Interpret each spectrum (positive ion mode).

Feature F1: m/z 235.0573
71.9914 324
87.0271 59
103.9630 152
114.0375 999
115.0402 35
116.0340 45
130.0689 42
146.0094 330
Ion C8H15N2O2S2+, likely [M+H]+ of C8H14N2O2S2; structure open. Retention time: 167 s.
Structure candidates for C8H14N2O2S2 [M+H]+, most likely first: NC(CSC(=S)N1CCCC1)C(=O)O (in silico), p=0.13; NC(CSCCCCN=C=S)C(=O)O (in silico), p=0.07; none of these, p=0.80
Annotated peaks: 71.9914 = C2H2NS+; 87.0271 = C4H7S+; 103.9630 = C2H2NS2+; 114.0375 = C5H8NS+; 130.0689 = C6H12NS+; 146.0094 = C5H8NS2+

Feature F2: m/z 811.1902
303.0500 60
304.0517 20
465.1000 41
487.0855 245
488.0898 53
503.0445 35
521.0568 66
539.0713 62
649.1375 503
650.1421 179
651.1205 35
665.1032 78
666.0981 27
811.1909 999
Ion C33H40NaO22+, likely [M+Na]+ of C33H40O22; structure open. Likely class: Flavonoids. Retention time: 198 s.
Structure candidates for C33H40O22 [M+Na]+, most likely first: O=c1c(OC2OC(CO)C(O)C(O)C2O)c(-c2ccc(O)c(O)c2)oc2cc(OC3OC(COC4OC(CO)C(O)C(O)C4O)C(O)C(O)C3O)cc(O)c12, p=0.06; O=c1cc2oc(-c3cc(O)c(O)c(OC4OC(CO)C(O)C(O)C4O)c3)c(OC3OC(CO)C(O)C(O)C3O)cc-2c(OC2OC(CO)C(O)C(O)C2O)c1, p=0.05; none of these, p=0.89
Annotated peaks: 303.0500 = C15H11O7+; 465.1000 = C19H22NaO12+; 487.0855 = C21H20NaO12+; 649.1375 = C27H30NaO17+; 811.1909 = precursor

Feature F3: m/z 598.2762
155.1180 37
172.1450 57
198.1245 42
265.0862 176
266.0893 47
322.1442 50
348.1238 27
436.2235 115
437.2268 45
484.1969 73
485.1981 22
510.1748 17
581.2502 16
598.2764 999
Tentative formulas, best first: C32H44N3O4S2+ 0.09. Precursor loses C6H10O5 to 436.2235. Retention time: 208 s.

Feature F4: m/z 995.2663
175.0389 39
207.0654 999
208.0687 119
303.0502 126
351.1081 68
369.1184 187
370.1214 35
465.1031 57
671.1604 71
[M+H]+ of C44H50O26; a weak lead is COc1cc(C=CC(=O)OCC2OC(OC3C(Oc4c(-c5ccc(O)c(O)c5)oc5cc(OC6OC(CO)C(O)C(O)C6O)cc(O)c5c4=O)OC(CO)C(O)C3O)C(O)C(O)C2O)cc(OC)c1O or something close to it. Likely class: Flavonoids. Retention time: 225 s.
Structure candidates for C44H50O26 [M+H]+, most likely first: COc1cc(C=CC(=O)OC2C(OC3C(Oc4c(-c5ccc(O)c(O)c5)oc5cc(OC6OC(CO)C(O)C(O)C6O)cc(O)c5c4=O)OC(CO)C(O)C3O)OC(CO)C(O)C2O)cc(OC)c1O, p=0.13; COc1cc(C=CC(=O)OCC2OC(OC3C(Oc4c(-c5ccc(O)c(O)c5)oc5cc(OC6OC(CO)C(O)C(O)C6O)cc(O)c5c4=O)OC(CO)C(O)C3O)C(O)C(O)C2O)cc(OC)c1O, p=0.07; COc1cc(C=CC(=O)OC2C(OCC3OC(Oc4cc(O)c5c(=O)c(OC6OC(CO)C(O)C(O)C6O)c(-c6ccc(O)c(O)c6)oc5c4)C(O)C(O)C3O)OC(CO)C(O)C2O)cc(OC)c1O, p=0.06; COc1cc(C=CC(=O)OCC2OC(OC3C(Oc4c(-c5ccc(O)c(O)c5)oc5cc(O)cc(O)c5c4=O)OC(CO)C(O)C3O)C(OC3OC(CO)C(O)C(O)C3O)C(O)C2O)cc(OC)c1O (in silico), p=0.03; none of these, p=0.71
Annotated peaks: 207.0654 = C11H11O4+; 303.0502 = C15H11O7+; 351.1081 = C17H19O8+; 369.1184 = C17H21O9+; 465.1031 = C21H21O12+; 671.1604 = C32H31O16+

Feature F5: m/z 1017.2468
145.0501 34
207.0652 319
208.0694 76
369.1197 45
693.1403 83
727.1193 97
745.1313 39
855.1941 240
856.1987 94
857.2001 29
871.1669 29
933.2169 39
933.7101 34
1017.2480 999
Ion formula probably C44H50NaO26+. Retention time: 225 s.
Structure candidates for C44H50O26 [M+Na]+, most likely first: COc1cc(C=CC(=O)OCC2OC(OC3C(Oc4c(-c5ccc(O)c(O)c5)oc5cc(OC6OC(CO)C(O)C(O)C6O)cc(O)c5c4=O)OC(CO)C(O)C3O)C(O)C(O)C2O)cc(OC)c1O, p=0.07; COc1cc(C=CC(=O)OC2C(OCC3OC(Oc4cc(O)c5c(=O)c(OC6OC(CO)C(O)C(O)C6O)c(-c6ccc(O)c(O)c6)oc5c4)C(O)C(O)C3O)OC(CO)C(O)C2O)cc(OC)c1O, p=0.03; none of these, p=0.90
Annotated peaks: 145.0501 = C6H9O4+; 207.0652 = C11H11O4+; 369.1197 = C17H21O9+; 693.1403 = C23H33O24+; 855.1941 = C38H40NaO21+; 1017.2480 = precursor

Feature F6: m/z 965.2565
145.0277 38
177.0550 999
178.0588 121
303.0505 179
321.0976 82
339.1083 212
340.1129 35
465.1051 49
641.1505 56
[M+H]+ of C43H48O25; a weak lead is COc1cc(C=CC(=O)OC2C(OC3C(Oc4c(-c5ccc(O)c(O)c5)oc5cc(OC6OC(CO)C(O)C(O)C6O)cc(O)c5c4=O)OC(CO)C(O)C3O)OC(CO)C(O)C2O)ccc1O or something close to it. Likely class: Flavonoids. Retention time: 228 s.
Structure candidates for C43H48O25 [M+H]+, most likely first: COc1cc(C=CC(=O)OCC2OC(OC3C(OC4C(Oc5c(-c6ccc(O)c(O)c6)oc6cc(O)cc(O)c6c5=O)OC(CO)C(O)C4O)OC(CO)C(O)C3O)C(O)C(O)C2O)ccc1O, p=0.13; COc1cc(C=CC(=O)OCC2OC(OC3C(Oc4c(-c5ccc(O)c(O)c5)oc5cc(OC6OC(CO)C(O)C(O)C6O)cc(O)c5c4=O)OC(CO)C(O)C3O)C(O)C(O)C2O)ccc1O (in silico), p=0.13; COc1cc(C=CC(=O)OC2C(OC3C(Oc4c(-c5ccc(O)c(O)c5)oc5cc(OC6OC(CO)C(O)C(O)C6O)cc(O)c5c4=O)OC(CO)C(O)C3O)OC(CO)C(O)C2O)ccc1O, p=0.05; COc1cc(C=CC(=O)OCC2OC(OC3C(Oc4c(-c5ccc(O)c(O)c5)oc5cc(O)cc(O)c5c4=O)OC(CO)C(O)C3O)C(O)C(OC3OC(CO)C(O)C(O)C3O)C2O)ccc1O (in silico), p=0.03; none of these, p=0.66
Annotated peaks: 177.0550 = C10H9O3+; 303.0505 = C15H11O7+; 321.0976 = C16H17O7+; 339.1083 = C16H19O8+; 465.1051 = C21H21O12+; 641.1505 = C31H29O15+

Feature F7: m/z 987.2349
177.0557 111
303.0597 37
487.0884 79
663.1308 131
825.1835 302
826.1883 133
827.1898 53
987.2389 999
Ion C43H48NaO25+, likely [M+Na]+ of C43H48O25; structure open. Retention time: 229 s.
Structure candidates for C43H48O25 [M+Na]+, most likely first: COc1cc(C=CC(=O)OC2C(OC3C(Oc4c(-c5ccc(O)c(O)c5)oc5cc(OC6OC(CO)C(O)C(O)C6O)cc(O)c5c4=O)OC(CO)C(O)C3O)OC(CO)C(O)C2O)ccc1O, p=0.04; COc1cc(C=CC(=O)OCC2OC(Oc3cc(-c4oc5cc(O)cc(O)c5c(=O)c4OC4OC(CO)C(O)C(O)C4O)ccc3OC3OC(CO)C(O)C(O)C3O)C(O)C(O)C2O)ccc1O, p=0.04; Allivictoside H, COc1cc(C=CC(=O)OC2C(Oc3c(-c4ccc(OC5OC(CO)C(O)C(O)C5O)c(O)c4)oc4cc(OC5OC(CO)C(O)C(O)C5O)cc(O)c4c3=O)OC(CO)C(O)C2O)ccc1O, p=0.03; none of these, p=0.89
Annotated peaks: 177.0557 = C10H9O3+; 487.0884 = C23H19O12+; 663.1308 = C31H28NaO15+; 825.1835 = C37H38NaO20+; 987.2389 = precursor

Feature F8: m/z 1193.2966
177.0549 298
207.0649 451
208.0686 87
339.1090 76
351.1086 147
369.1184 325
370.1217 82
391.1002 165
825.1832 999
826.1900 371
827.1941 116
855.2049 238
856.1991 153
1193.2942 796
Ion formula probably C54H58NaO29+. Retention time: 249 s.
Annotated peaks: 177.0549 = C10H9O3+; 207.0649 = C11H11O4+; 339.1090 = C16H19O8+; 351.1086 = C17H19O8+; 391.1002 = C17H20NaO9+; 1193.2942 = precursor

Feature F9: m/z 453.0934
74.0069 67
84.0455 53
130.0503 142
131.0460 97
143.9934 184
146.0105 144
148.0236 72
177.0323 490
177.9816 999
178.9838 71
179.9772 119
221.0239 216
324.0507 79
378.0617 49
Tentative formulas, best first: C17H22N2NaO9S+ 0.08. Fragments with one fitting formula: 130.0503 C5H8NO3+. Retention time: 250 s.

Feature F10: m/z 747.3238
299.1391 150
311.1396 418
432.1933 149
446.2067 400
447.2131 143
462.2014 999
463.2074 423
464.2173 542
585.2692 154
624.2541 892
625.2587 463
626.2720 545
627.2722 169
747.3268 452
Tentative formulas, best first: C40H51N4O6S2+ 0.13. Precursor loses C6H10O5 to 585.2692. Retention time: 252 s.

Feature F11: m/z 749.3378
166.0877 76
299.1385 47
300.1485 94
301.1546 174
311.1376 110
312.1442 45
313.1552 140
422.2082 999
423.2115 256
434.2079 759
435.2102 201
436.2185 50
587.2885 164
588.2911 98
Ion formula probably C39H49N4O11+. Likely class: Tetrapyrroles and derivatives. Retention time: 277 s.
Annotated peaks: 299.1385 = C17H19N2O3+; 301.1546 = C17H21N2O3+; 311.1376 = C15H21NO6+•; 312.1442 = C15H22NO6+; 313.1552 = C18H21N2O3+; 422.2082 = C24H28N3O4+; 434.2079 = C25H28N3O4+; 436.2185 = C19H34NO10+; 587.2885 = C33H39N4O6+; 588.2911 = C30H42N3O9+

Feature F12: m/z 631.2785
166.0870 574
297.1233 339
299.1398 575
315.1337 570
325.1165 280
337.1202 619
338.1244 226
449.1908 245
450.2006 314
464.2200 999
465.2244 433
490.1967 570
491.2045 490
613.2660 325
[M+H]+ of C34H38N4O8; a weak lead is Brassica napus non-fluorescent chlorophyll catabolite 3, C=CC1=C(C)C(Cc2[nH]c(C3c4[nH]c(Cc5[nH]c(C=O)c(C)c5CCO)c(C)c4C(=O)C3C(=O)O)c(CCC(=O)O)c2C)NC1=O or something close to it. Likely class: Tetrapyrroles and derivatives. Retention time: 288 s.
Structure candidates for C34H38N4O8 [M+H]+, most likely first: Brassica napus non-fluorescent chlorophyll catabolite 3, C=CC1=C(C)C(Cc2[nH]c(C3c4[nH]c(Cc5[nH]c(C=O)c(C)c5CCO)c(C)c4C(=O)C3C(=O)O)c(CCC(=O)O)c2C)NC1=O, p=0.42; none of these, p=0.58
Annotated peaks: 166.0870 = C9H12NO2+; 297.1233 = C17H17N2O3+; 299.1398 = C17H19N2O3+; 315.1337 = C17H19N2O4+; 337.1202 = C19H17N2O4+; 449.1908 = C22H29N2O8+; 450.2006 = C22H30N2O8+•; 464.2200 = C26H30N3O5+; 490.1967 = C27H28N3O6+; 491.2045 = C27H29N3O6+•; 613.2660 = C34H37N4O7+

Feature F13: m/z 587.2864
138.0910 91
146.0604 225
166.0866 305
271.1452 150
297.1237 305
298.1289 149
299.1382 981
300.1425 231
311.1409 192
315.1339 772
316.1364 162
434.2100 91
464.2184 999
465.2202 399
Ion formula probably C33H39N4O6+. Likely class: Tetrapyrroles and derivatives. Retention time: 294 s.
Structure candidates for C33H38N4O6 [M+H]+, most likely first: C=CC1=C(C)C(Cc2[nH]c(C=c3[nH]c(=CC4=NC(=O)C(C)C4=CC)c(C)c3CCC(=O)O)c(CCC(=O)O)c2C)NC1=O, p=0.11; C=CC1=C(C)C(Cc2[nH]c(C3CC(=O)c4c3[nH]c(Cc3[nH]c(C=O)c(C)c3CCO)c4C)c(CCC(=O)O)c2C)NC1=O, p=0.06; C=CC1=C(C)C(=O)NC1=Cc1[nH]c(Cc2[nH]c(CC3NC(=O)C(C=C)=C3C)c(C)c2CCC(=O)O)c(CCC(=O)O)c1C, p=0.05; none of these, p=0.78
Annotated peaks: 138.0910 = C8H12NO+; 146.0604 = C9H8NO+; 166.0866 = C9H12NO2+; 271.1452 = C16H19N2O2+; 297.1237 = C17H17N2O3+; 299.1382 = C17H19N2O3+; 311.1409 = C18H19N2O3+; 315.1339 = C17H19N2O4+; 464.2184 = C26H30N3O5+

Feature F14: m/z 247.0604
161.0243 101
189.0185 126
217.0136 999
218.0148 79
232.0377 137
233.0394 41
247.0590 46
[M+H]+ of C13H10O5, probably Isopimpinellin, COc1c2ccoc2c(OC)c2oc(=O)ccc12. Likely class: Coumarins and derivatives. Retention time: 313 s.
Structure candidates for C13H10O5 [M+H]+, most likely first: Isopimpinellin, COc1c2ccoc2c(OC)c2oc(=O)ccc12, p=0.81; 4,9-dimethoxyfuro[2,3-g]chromen-6-one, COc1c2ccc(=O)oc2c(OC)c2ccoc12, p=0.03; none of these, p=0.16
Annotated peaks: 161.0243 = C9H5O3+; 232.0377 = C12H8O5+•; 247.0590 = precursor

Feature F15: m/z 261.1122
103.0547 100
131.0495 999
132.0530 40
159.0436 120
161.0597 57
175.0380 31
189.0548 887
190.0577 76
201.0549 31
[M+H]+ of C15H16O4; a weak lead is Isomeranzin, COc1ccc2ccc(=O)oc2c1CC(=O)C(C)C or something close to it. Likely class: Coumarins and derivatives. Retention time: 315 s.
Structure candidates, most likely first: Meranzin, COc1ccc2ccc(=O)oc2c1CC(O)C(C)(C)O as [M+H-H2O]+, p=0.13; Isomeranzin, COc1ccc2ccc(=O)oc2c1CC(=O)C(C)C as [M+H]+, p=0.09; Meranzin, COc1ccc2ccc(=O)oc2c1CC1OC1(C)C as [M+H]+, p=0.08; none of these, p=0.70
Annotated peaks: 103.0547 = C8H7+; 131.0495 = C9H7O+; 159.0436 = C10H7O2+; 161.0597 = C10H9O2+; 189.0548 = C11H9O3+

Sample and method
Source given for the study: food metagenome
MS platform: maXis
Preparation in this study: Food samples extracted following Global FoodOmics protocol; analysed by untargeted LC-MS/MS on a maXis qTOF instrument; injection volume and dilution vary.
Run details: method: dilution 1x; material: Baby Arugula organic
Data set: GFOP - subsets - Qemistree
Keywords: food, global foodomics
Repository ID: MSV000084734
